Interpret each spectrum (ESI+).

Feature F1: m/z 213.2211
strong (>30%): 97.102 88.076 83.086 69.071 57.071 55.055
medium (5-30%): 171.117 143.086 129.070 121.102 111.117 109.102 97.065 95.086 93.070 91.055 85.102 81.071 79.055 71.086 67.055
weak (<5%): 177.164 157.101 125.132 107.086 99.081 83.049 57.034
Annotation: C14H29O+; most likely C14H28O as [M+H]+. No structure assigned. (p = 0.89). Elutes at 0.1 min.
Assigned peaks: 55.055 = C4H7+; 57.071 = C4H9+; 67.055 = C5H7+; 69.071 = C5H9+; 71.086 = C5H11+; 81.071 = C6H9+; 83.086 = C6H11+; 85.102 = C6H13+; 95.086 = C7H11+; 97.102 = C7H13+; 109.102 = C8H13+; 111.117 = C8H15+; 125.132 = C9H17+ (loss of C5H12O)

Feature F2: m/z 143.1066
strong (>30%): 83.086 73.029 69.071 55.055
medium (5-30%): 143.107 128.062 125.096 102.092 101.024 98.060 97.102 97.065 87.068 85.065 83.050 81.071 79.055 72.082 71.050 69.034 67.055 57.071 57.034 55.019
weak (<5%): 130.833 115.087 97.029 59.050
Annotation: C8H15O2+; most likely C8H14O2 as [M+H]+. No structure assigned. (p = 0.74). Elutes at 0.2 min.
Assigned peaks: 55.019 = C3H3O+ (loss of C5H12O); 55.055 = C4H7+ (loss of C4H8O2); 57.034 = C3H5O+ (loss of C5H10O); 57.071 = C4H9+ (loss of C4H6O2); 59.050 = C3H7O+ (loss of C5H8O); 67.055 = C5H7+ (loss of C3H8O2); 69.034 = C4H5O+ (loss of C4H10O); 69.071 = C5H9+ (loss of C3H6O2); 71.050 = C4H7O+ (loss of C4H8O); 73.029 = C3H5O2+ (loss of C5H10); 79.055 = C6H7+ (loss of C2H8O2); 81.071 = C6H9+ (loss of C2H6O2); 83.050 = C5H7O+ (loss of C3H8O); 83.086 = C6H11+ (loss of C2H4O2); 85.065 = C5H9O+ (loss of C3H6O); 97.065 = C6H9O+ (loss of C2H6O); 97.102 = C7H13+ (loss of CH2O2); 125.096 = C8H13O+ (loss of H2O); 143.107 = C8H15O2+ (precursor)
Ranked candidates for C8H14O2 [M+H]+: gamma-Octanolactone, CCCCC1CCC(=O)O1, p=0.21; CCCC1CCCC(=O)O1, p=0.15; 5-butan-2-yloxolan-2-one, CCC(C)C1CCC(=O)O1, p=0.03; none of these, p=0.61

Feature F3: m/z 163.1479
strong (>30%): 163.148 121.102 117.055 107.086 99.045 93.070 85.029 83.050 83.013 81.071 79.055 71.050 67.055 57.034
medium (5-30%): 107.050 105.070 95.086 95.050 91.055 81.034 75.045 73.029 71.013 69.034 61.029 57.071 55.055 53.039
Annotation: The ion is C12H19+. Another ion of the same compound would help confirm this. Elutes at 0.2 min.

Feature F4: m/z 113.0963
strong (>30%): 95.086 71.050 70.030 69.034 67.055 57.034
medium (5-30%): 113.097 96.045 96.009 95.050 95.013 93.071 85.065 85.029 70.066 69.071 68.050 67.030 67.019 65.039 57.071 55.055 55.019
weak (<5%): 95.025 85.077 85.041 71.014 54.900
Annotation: C7H13O+; most likely C7H12O as [M+H]+. No structure assigned. (p = 0.87). Elutes at 0.2 min.
Assigned peaks: 55.019 = C3H3O+ (loss of C4H10); 55.055 = C4H7+ (loss of C3H6O); 57.034 = C3H5O+ (loss of C4H8); 57.071 = C4H9+ (loss of C3H4O); 65.039 = C5H5+ (loss of C2H8O); 67.055 = C5H7+ (loss of C2H6O); 69.034 = C4H5O+ (loss of C3H8); 69.071 = C5H9+ (loss of C2H4O); 71.050 = C4H7O+ (loss of C3H6); 85.065 = C5H9O+ (loss of C2H4); 95.086 = C7H11+ (loss of H2O); 113.097 = C7H13O+ (precursor)
Ranked candidates for C7H12O [M+H]+: 4-Heptenal, CCC=CCCC=O, p=0.26; 2-methylcyclohexanone, CC1CCCCC1=O, p=0.07; 1-Hepten-3-one, C=CC(=O)CCCC, p=0.05; 1,6-Heptadien-4-ol, C=CCC(O)CC=C, p=0.03; none of these, p=0.59

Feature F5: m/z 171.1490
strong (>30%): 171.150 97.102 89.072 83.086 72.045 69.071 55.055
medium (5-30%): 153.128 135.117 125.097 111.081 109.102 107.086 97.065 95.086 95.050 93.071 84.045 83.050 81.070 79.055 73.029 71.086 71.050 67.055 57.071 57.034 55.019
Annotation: C9H19N2O+; most likely C9H18N2O as [M+H]+. No structure assigned. A better scan would help confirm this. (p = 0.80). Elutes at 0.2 min.
Assigned peaks: 55.019 = C3H3O+; 55.055 = C4H7+; 57.034 = C3H5O+; 57.071 = C4H9+; 67.055 = C5H7+; 69.071 = C5H9+; 71.050 = C4H7O+; 71.086 = C5H11+; 72.045 = C3H6NO+ (loss of C6H13N); 79.055 = C6H7+ (loss of C3H12N2O); 81.070 = C6H9+ (loss of C3H10N2O); 83.050 = C5H7O+ (loss of C4H12N2); 83.086 = C6H11+ (loss of C3H8N2O); 84.045 = C4H6NO+ (loss of C5H13N); 89.072 = C3H9N2O+ (loss of C6H10); 93.071 = C7H9+ (loss of C2H10N2O); 95.086 = C7H11+ (loss of C2H8N2O); 97.065 = C6H9O+ (loss of C3H10N2); 97.102 = C7H13+ (loss of C2H6N2O); 107.086 = C8H11+ (loss of CH8N2O); 109.102 = C8H13+ (loss of CH6N2O); 111.081 = C7H11O+ (loss of C2H8N2); 125.097 = C8H13O+ (loss of CH6N2); 171.150 = C9H19N2O+ (precursor)

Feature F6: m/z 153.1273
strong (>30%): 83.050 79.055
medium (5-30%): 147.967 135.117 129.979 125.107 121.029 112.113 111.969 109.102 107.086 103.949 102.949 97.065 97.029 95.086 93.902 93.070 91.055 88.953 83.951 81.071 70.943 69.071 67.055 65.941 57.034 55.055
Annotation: Tentatively 2,4-Decadienal, CCCCCC=CC=CC=O or a related isomer (C10H16O, [M+H]+). (p = 0.54). Elutes at 0.2 min.
Assigned peaks: 55.055 = C4H7+ (loss of C6H10O); 57.034 = C3H5O+ (loss of C7H12); 67.055 = C5H7+ (loss of C5H10O); 69.071 = C5H9+ (loss of C5H8O); 79.055 = C6H7+ (loss of C4H10O); 81.071 = C6H9+ (loss of C4H8O); 83.050 = C5H7O+ (loss of C5H10); 91.055 = C7H7+ (loss of C3H10O); 93.070 = C7H9+ (loss of C3H8O); 95.086 = C7H11+ (loss of C3H6O); 97.065 = C6H9O+ (loss of C4H8); 107.086 = C8H11+ (loss of C2H6O); 109.102 = C8H13+ (loss of C2H4O); 135.117 = C10H15+ (loss of H2O)
Ranked candidates for C10H16O [M+H]+: 2,4-Decadienal, CCCCCC=CC=CC=O, p=0.54; dec-1-en-4-yn-3-ol, C=CC(O)C#CCCCCC, p=0.07; none of these, p=0.39

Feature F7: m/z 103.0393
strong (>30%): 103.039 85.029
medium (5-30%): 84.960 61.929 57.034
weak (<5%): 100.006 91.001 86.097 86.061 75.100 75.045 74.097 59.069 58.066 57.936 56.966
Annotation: Ion formula probably C4H7O3+. Possibly formed in the source. (p = 0.58). Elutes at 0.2 min.
Assigned peaks: 57.034 = C3H5O+ (loss of CH2O2); 75.045 = C3H7O2+ (loss of CO); 85.029 = C4H5O2+ (loss of H2O); 103.039 = C4H7O3+ (precursor)

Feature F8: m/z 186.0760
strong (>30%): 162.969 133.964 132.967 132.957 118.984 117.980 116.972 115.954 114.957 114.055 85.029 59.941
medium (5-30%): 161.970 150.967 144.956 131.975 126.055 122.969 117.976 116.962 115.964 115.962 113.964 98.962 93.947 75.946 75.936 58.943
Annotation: The ion is C8H12NO4+. A better scan would help confirm this. Much of the strong signal is not assigned to this ion. Elutes at 0.2 min.

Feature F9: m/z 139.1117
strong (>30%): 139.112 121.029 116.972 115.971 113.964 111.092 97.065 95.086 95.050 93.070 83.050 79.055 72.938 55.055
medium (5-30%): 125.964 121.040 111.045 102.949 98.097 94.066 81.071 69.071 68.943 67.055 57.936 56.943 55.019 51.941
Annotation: Neutral losses: C3H6 to 97.065, C2H6O to 93.070, C4H8 to 83.050. Small ions: 111.092 C6H11N2+, 98.097 C6H12N+, 97.065 C6H9O+, 95.086 C7H11+, 95.050 C6H7O+, 94.066 C6H8N+, 93.070 C7H9+, 83.050 C5H7O+, 81.071 C6H9+, 79.055 C6H7+, 69.071 C5H9+, 67.055 C5H7+, 55.055 C4H7+, 55.019 C3H3O+. Elutes at 0.2 min.

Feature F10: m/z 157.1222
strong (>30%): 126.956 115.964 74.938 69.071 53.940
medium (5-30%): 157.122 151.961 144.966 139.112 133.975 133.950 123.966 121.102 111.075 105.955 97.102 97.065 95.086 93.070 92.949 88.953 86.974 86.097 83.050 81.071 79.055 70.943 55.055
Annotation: Neutral losses: H2O to 139.112. Small ions: 97.102 C7H13+, 97.065 C6H9O+, 95.086 C7H11+, 86.097 C5H12N+, 83.050 C5H7O+, 81.071 C6H9+, 69.071 C5H9+, 55.055 C4H7+. Elutes at 0.2 min.

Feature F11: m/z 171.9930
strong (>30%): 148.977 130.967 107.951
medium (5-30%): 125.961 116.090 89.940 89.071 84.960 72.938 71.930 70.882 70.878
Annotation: Likely inorganic or metal-containing ion. (p = 0.80). Elutes at 0.2 min.

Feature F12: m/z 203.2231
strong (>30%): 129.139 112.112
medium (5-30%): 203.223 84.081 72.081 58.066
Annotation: The ion is C10H27N4+. Likely class: Organonitrogen compounds. (p = 1.00). Elutes at 0.2 min.
Assigned peaks: 58.066 = C3H8N+; 72.081 = C4H10N+; 84.081 = C5H10N+; 129.139 = C7H17N2+ (loss of C3H10N2); 203.223 = C10H27N4+ (precursor)

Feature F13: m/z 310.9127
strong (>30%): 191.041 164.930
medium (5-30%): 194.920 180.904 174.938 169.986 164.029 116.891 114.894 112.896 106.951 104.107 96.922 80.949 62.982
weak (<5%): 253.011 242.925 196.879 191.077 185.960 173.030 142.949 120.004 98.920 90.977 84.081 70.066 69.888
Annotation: Likely inorganic or metal-containing ion. (p = 0.80). Elutes at 0.3 min.

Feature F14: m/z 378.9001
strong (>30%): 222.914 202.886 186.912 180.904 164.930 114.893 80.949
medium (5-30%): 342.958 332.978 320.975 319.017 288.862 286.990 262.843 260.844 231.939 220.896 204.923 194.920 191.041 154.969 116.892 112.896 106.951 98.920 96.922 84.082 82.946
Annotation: Likely inorganic or metal-containing ion. (p = 0.80). Elutes at 0.3 min.

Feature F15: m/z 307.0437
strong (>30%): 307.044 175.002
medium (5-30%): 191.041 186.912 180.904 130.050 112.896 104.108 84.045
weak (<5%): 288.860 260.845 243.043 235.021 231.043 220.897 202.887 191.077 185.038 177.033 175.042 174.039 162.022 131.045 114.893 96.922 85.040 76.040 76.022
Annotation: Neutral losses: C5H8O4 to 175.002. Small ions: 130.050 C5H8NO3+, 104.108 C5H14NO+, 84.045 C4H6NO+, 76.040 C2H6NO2+. Elutes at 0.3 min.

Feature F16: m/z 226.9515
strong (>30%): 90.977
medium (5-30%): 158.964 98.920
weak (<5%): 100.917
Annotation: Likely salt cluster ion: C3HO4F3Na3+. (p = 0.97). Elutes at 0.3 min.

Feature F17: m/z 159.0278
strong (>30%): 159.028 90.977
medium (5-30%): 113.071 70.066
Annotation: No confident match or formula. Elutes at 0.3 min.

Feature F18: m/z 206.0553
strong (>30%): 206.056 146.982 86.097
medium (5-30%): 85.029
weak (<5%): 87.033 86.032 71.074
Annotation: Likely Phosphocholine, C[N+](C)(C)CCOP(=O)([O-])O (C5H14NO4P, [M+Na]+). (p = 0.90). Elutes at 0.3 min.
Assigned peaks: 86.097 = C5H12N+; 146.982 = C2H5NaO4P+ (loss of C3H9N); 206.056 = C5H14NNaO4P+ (precursor)
Ranked candidates for C5H14NO4P [M+Na]+: Phosphocholine, C[N+](C)(C)CCOP(=O)([O-])O, p=0.90; none of these, p=0.10

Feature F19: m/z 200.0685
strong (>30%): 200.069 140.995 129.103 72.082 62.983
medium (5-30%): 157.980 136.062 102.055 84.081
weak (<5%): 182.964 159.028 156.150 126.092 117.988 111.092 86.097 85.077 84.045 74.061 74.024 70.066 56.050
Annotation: Ion formula probably C7H15KNO3+. Another ion of the same compound would help confirm this. Elutes at 0.3 min.

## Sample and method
Organism or sample type: Mus musculus
Acquired on: Q Exactive Plus
Health: influenza
Treatment: influenza A virus infection
Method: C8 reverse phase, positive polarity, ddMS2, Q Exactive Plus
Material: lung tissue
Latitude and longitude as deposited: 35.19 N, 97.44 W
Extract: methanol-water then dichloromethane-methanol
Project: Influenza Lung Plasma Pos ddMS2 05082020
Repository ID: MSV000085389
